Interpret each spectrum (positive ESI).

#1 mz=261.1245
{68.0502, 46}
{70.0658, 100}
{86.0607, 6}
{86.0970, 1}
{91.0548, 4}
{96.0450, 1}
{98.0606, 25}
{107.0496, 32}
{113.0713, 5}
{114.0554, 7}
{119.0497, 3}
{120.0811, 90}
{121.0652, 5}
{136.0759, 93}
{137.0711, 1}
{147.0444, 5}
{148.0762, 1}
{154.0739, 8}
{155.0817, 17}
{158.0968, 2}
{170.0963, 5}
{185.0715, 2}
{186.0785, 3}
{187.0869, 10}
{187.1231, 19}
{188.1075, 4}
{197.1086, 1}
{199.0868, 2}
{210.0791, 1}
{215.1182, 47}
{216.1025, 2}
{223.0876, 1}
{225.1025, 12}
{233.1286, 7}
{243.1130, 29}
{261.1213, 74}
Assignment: Neutral losses: CH2O2 to 215.1182. Fragments with one fitting formula: 155.0817 C7H11N2O2+, 136.0759 C8H10NO+, 120.0811 C8H10N+, 114.0554 C5H8NO2+, 113.0713 C5H9N2O+, 107.0496 C7H7O+, 98.0606 C5H8NO+, 86.0607 C4H8NO+. Possible markers: 136.0759 (tyrosine immonium), 120.0811 (phenylalanine immonium). No confident formula. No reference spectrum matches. Elutes at 1.7 min.

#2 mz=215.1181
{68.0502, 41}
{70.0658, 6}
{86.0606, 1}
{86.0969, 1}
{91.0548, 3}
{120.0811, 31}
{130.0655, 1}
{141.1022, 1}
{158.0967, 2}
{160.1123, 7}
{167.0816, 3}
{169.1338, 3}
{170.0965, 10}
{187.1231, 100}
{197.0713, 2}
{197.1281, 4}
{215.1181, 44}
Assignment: Ion formula probably C13H15N2O+. Confidence 0.86. Elutes at 1.7 min.
Peak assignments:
68.0502 C4H6N+
70.0658 C4H8N+
120.0811 C8H10N+
160.1123 C11H14N+
170.0965 C12H12N+
187.1231 C12H15N2+
215.1181 C13H15N2O+ (precursor)

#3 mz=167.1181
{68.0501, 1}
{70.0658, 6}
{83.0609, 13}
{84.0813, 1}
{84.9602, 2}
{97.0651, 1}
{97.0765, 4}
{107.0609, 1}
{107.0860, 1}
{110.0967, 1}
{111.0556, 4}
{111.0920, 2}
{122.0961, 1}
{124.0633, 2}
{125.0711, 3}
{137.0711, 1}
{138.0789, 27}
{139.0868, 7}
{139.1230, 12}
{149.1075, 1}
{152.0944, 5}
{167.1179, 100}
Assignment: [M+H]+ of C9H14N2O; best candidate, uncertain: CCC(C)c1nccnc1OC. Likely class: Diazines. Confidence 0.69. Elutes at 1.9 min.
Peak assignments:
70.0658 C4H8N+
83.0609 C4H7N2+
97.0765 C5H9N2+
111.0556 C5H7N2O+
111.0920 C6H11N2+
125.0711 C6H9N2O+
137.0711 C7H9N2O+
138.0789 C7H10N2O+•
139.0868 C7H11N2O+
139.1230 C8H15N2+
149.1075 C9H13N2+
152.0944 C8H12N2O+•
167.1179 C9H15N2O+ (precursor)
Chance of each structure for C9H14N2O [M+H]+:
CCC(C)c1nccnc1OC (0.69)
not listed (0.31)

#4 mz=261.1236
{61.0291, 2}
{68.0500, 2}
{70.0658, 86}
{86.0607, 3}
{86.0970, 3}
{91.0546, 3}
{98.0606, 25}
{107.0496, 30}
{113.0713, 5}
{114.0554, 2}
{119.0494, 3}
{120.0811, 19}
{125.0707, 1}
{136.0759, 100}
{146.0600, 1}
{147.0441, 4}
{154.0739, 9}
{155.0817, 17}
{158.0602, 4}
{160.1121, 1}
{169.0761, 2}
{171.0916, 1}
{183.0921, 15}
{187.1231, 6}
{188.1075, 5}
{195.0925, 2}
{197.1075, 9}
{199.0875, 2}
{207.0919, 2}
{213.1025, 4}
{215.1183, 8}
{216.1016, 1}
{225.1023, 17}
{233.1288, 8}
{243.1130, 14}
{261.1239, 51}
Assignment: Likely cyclo(tyrosyl-prolyl), O=C1NC(Cc2ccc(O)cc2)C(=O)N2CCCC12 or a close isomer (C14H16N2O3, [M+H]+). Likely class: Carboxylic acids and derivatives. Confidence 0.85. Elutes at 2.0 min.
Peak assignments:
70.0658 C4H8N+
98.0606 C5H8NO+
107.0496 C7H7O+
113.0713 C5H9N2O+
120.0811 C8H10N+
136.0759 C8H10NO+
147.0441 C9H7O2+
155.0817 C7H11N2O2+
183.0921 C12H11N2+
187.1231 C12H15N2+
188.1075 C12H14NO+
197.1075 C13H13N2+
215.1183 C13H15N2O+
225.1023 C14H13N2O+
233.1288 C13H17N2O2+
243.1130 C14H15N2O2+
261.1239 C14H17N2O3+ (precursor)
Chance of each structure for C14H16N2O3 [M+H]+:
cyclo(tyrosyl-prolyl), O=C1NC(Cc2ccc(O)cc2)C(=O)N2CCCC12 (0.85)
not listed (0.15)

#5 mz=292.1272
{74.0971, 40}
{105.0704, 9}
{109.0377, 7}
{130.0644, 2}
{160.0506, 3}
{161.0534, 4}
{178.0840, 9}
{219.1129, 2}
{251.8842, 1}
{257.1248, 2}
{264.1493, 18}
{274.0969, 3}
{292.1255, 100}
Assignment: Fragments with one fitting formula: 105.0704 C8H9+. No confident formula. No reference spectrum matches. Elutes at 2.0 min.

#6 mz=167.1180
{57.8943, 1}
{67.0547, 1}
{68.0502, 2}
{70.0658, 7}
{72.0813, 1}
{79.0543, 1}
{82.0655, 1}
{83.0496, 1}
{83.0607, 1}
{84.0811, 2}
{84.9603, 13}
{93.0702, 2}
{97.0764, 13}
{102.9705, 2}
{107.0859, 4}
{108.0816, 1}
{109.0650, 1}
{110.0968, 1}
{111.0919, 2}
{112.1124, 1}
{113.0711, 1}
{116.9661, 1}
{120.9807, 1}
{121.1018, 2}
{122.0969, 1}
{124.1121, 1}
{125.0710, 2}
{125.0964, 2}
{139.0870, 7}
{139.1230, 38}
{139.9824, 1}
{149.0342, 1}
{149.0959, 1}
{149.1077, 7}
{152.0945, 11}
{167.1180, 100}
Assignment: Ion C9H15N2O+, likely [M+H]+ of C9H14N2O; structure open. Confidence 0.84. Elutes at 2.1 min.
Peak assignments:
68.0502 C4H6N+
70.0658 C4H8N+
84.0811 C5H10N+
93.0702 C7H9+
97.0764 C5H9N2+
107.0859 C8H11+
111.0919 C6H11N2+
125.0710 C6H9N2O+
125.0964 C8H13O+
139.0870 C7H11N2O+
139.1230 C8H15N2+
149.1077 C9H13N2+
152.0945 C8H12N2O+•
167.1180 C9H15N2O+ (precursor)
Chance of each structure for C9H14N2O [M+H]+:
6-ethyl-3-propan-2-yl-1H-pyrazin-2-one, CCc1cnc(C(C)C)c(=O)[nH]1 (0.31)
5,6-dimethyl-3-propan-2-yl-1H-pyrazin-2-one, Cc1nc(C(C)C)c(=O)[nH]c1C (0.07)
not listed (0.62)

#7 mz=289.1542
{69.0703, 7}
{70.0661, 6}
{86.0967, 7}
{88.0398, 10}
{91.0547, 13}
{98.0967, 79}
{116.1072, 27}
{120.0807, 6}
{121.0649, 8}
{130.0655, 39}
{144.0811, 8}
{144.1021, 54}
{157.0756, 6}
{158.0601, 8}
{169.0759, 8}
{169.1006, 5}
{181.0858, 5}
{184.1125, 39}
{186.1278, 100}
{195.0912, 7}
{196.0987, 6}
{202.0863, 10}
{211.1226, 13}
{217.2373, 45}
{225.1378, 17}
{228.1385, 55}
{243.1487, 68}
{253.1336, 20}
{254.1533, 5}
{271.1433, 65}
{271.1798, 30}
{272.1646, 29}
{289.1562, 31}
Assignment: Tentatively Indole-3-acetyl-L-leucine, CC(C)CC(NC(=O)Cc1c[nH]c2ccccc12)C(=O)O or a related isomer (C16H20N2O3, [M+H]+). Likely class: Carboxylic acids and derivatives. Confidence 0.50. Elutes at 2.1 min.
Peak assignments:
69.0703 C5H9+
70.0661 C4H8N+
86.0967 C5H12N+
88.0398 C3H6NO2+
91.0547 C7H7+
98.0967 C6H12N+
116.1072 C6H14NO+
120.0807 C8H10N+
121.0649 C8H9O+
130.0655 C9H8N+
144.0811 C10H10N+
144.1021 C7H14NO2+
157.0756 C10H9N2+
158.0601 C10H8NO+
169.0759 C11H9N2+
181.0858 C10H13O3+
184.1125 C13H14N+
186.1278 C13H16N+
195.0912 C13H11N2+
202.0863 C12H12NO2+
211.1226 C14H15N2+
228.1385 C15H18NO+
253.1336 C16H17N2O+
289.1562 C16H21N2O3+ (precursor)

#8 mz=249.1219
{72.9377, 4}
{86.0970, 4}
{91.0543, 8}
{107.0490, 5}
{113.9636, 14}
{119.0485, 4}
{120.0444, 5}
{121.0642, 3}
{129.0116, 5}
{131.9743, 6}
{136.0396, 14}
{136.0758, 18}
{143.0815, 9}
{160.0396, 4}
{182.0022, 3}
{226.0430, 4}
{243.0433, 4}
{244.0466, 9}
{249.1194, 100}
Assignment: Fragments with one fitting formula: 143.0815 C6H11N2O2+, 136.0758 C8H10NO+, 120.0444 C7H6NO+, 107.0490 C7H7O+, 91.0543 C7H7+, 86.0970 C5H12N+. Possible markers: 136.0758 (tyrosine immonium), 91.0543 (benzyl or tropylium), 86.0970 (leucine or isoleucine immonium). No confident formula. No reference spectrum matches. Elutes at 2.2 min.

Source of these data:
Organism or sample type: Bacillus subtilis
Treatment: sulfadimethoxine
Title: ChemProp2-Xenobiotic Metabolism
